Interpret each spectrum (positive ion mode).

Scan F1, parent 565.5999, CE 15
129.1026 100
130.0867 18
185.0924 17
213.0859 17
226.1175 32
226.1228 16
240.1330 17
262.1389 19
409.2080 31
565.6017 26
Fragments with one fitting formula: 130.0867 C6H12NO2+, 129.1026 C6H13N2O+. No formula scored well. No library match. The spectrum may be mixed. RT 586 s.

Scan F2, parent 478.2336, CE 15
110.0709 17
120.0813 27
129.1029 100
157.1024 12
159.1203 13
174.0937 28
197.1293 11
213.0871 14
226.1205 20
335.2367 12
Fragments with one fitting formula: 129.1029 C6H13N2O+, 120.0813 C8H10N+, 110.0709 C5H8N3+. Often a marker: 120.0813 (phenylalanine immonium), 110.0709 (histidine immonium); isomers are possible. No formula scored well. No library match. The spectrum may be mixed. RT 587 s.

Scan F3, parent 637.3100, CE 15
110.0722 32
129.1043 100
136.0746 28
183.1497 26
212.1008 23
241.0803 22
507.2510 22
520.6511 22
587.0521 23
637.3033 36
No formula scored well. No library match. The spectrum may be mixed. RT 587 s.

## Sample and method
Acquired on: Waters SYNAPT G2-S
